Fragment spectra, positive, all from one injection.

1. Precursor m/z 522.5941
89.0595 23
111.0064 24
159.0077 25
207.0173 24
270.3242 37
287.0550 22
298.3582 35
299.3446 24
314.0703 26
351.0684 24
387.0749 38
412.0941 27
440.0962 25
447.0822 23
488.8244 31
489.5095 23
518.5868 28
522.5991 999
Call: Ion formula probably C36H76N+. This scan alone may not settle the call. RT = 2.9 min

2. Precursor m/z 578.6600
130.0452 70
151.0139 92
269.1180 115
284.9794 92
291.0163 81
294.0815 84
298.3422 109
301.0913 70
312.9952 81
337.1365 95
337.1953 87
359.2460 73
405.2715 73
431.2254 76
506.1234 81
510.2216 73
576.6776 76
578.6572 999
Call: Ion formula probably C40H84N+. RT = 3.4 min

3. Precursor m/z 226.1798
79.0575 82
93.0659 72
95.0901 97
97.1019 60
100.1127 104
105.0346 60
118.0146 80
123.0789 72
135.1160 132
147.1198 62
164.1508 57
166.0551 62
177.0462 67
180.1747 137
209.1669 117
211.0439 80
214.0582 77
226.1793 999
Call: Ion C13H24NO2+, likely [M+H]+ of C13H23NO2; structure open. RT = 4.0 min

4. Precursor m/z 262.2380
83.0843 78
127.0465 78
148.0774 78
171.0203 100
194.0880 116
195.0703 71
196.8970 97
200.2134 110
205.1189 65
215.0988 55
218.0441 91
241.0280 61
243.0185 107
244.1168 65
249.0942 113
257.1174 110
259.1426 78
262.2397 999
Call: Ion formula probably C14H32NO3+. This scan alone may not settle the call. RT = 4.1 min

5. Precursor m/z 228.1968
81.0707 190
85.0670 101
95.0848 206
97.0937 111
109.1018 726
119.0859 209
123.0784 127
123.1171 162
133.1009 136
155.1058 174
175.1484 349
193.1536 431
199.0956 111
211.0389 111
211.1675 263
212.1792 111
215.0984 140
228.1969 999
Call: Composition C13H26NO2+; not identified further. RT = 4.3 min

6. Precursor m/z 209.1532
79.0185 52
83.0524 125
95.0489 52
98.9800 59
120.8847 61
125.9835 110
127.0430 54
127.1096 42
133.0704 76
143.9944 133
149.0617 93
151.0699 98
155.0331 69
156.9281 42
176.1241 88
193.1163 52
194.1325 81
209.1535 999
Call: Ion formula probably C13H21O2+. This scan alone may not settle the call. RT = 4.6 min

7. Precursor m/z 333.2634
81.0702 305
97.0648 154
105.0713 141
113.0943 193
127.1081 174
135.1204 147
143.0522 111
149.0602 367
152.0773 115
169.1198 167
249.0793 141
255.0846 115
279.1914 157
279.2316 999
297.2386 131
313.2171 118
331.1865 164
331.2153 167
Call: Ion C18H37O5+, likely [M+H]+ of C18H36O5; structure open. Much of the strong signal is not assigned to this ion. RT = 4.7 min

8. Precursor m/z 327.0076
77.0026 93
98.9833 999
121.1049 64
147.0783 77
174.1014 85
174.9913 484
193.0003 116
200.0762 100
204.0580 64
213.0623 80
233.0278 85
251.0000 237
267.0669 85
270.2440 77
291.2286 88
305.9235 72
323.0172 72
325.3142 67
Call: Tentatively Tris(1-chloro-2-propyl)phosphate, CC(CCl)OP(=O)(OC(C)CCl)OC(C)CCl or a related isomer (C9H18Cl3O4P, [M+H]+). Class: Organic phosphoric acids and derivatives. RT = 4.8 min.
Candidates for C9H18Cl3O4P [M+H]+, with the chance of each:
- Tris(1-chloro-2-propyl)phosphate, CC(CCl)OP(=O)(OC(C)CCl)OC(C)CCl, p=0.43
- Tris(2-chloropropyl) phosphate, CC(Cl)COP(=O)(OCC(C)Cl)OCC(C)Cl, p=0.11
- bis(1-chloropropan-2-yl) 2-chloropropyl phosphate, CC(Cl)COP(=O)(OC(C)CCl)OC(C)CCl, p=0.04
- 1-chloropropan-2-yl bis(3-chloropropyl) phosphate, CC(CCl)OP(=O)(OCCCCl)OCCCCl, p=0.03
- not listed, p=0.39

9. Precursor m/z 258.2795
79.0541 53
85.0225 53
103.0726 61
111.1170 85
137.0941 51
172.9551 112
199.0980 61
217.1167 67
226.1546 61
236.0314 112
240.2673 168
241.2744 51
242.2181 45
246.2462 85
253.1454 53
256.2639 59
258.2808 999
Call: Ion formula probably C16H36NO+. RT = 5.3 min

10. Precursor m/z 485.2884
122.0714 85
142.0853 106
145.0254 79 C2H10O5P+
210.8985 103
242.2885 124
280.1737 76
283.2664 79
313.2157 115 C14H34O5P+
313.2764 999 C19H37O3+
314.2713 112
315.2688 67
358.0995 67
425.0558 70
452.4124 100
471.1424 100
482.2461 73
483.2322 106
483.3046 70
Call: Probably LPG 16:0, C22H45O9P, as [M+H]+. RT = 6.0 min

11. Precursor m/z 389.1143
81.0330 104 C5H5O+
167.0576 102
209.0034 198
214.9325 80
222.8654 88
223.0633 999
224.0667 187
225.0439 782
226.0431 401
227.0201 266
228.0255 99
242.2826 118
283.0307 118
287.0003 77
292.9948 91
297.0827 82
299.0608 387
300.0594 228
Call: Ion formula probably C22H17N2O5+. RT = 6.1 min

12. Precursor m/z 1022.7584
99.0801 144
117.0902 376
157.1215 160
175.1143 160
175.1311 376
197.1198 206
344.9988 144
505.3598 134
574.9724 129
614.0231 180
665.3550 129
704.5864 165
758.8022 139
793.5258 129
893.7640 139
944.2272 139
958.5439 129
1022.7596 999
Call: Ion formula probably C51H108NO18+. This ion alone may not settle the call. RT = 6.7 min

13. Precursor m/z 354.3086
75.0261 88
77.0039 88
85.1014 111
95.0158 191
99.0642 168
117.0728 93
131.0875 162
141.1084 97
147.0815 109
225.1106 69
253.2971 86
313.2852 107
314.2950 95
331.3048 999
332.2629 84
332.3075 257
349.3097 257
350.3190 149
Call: Fragments with one fitting formula: 85.1014 C6H13+. RT = 7.8 min

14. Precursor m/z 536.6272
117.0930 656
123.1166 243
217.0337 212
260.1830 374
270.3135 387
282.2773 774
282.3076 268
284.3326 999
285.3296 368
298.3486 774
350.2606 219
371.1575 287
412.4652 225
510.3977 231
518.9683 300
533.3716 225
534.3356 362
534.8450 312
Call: Fragments with one fitting formula: 123.1166 C9H15+. RT = 8.6 min

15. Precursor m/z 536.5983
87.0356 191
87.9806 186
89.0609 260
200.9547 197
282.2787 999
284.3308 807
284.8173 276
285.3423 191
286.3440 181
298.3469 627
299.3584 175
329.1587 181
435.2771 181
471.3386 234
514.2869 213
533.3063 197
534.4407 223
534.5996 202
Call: Fragments with one fitting formula: 89.0609 C4H9O2+. RT = 8.6 min

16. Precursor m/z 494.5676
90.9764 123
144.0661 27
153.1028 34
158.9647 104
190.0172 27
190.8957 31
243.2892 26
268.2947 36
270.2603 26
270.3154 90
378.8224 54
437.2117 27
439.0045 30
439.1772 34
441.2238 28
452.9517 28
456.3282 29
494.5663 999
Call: Ion formula probably C34H72N+. RT = 9.7 min

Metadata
Mass spectrometer: impact
Method: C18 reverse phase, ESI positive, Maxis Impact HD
Run type: blank
Project: Malawi Legume Study
MassIVE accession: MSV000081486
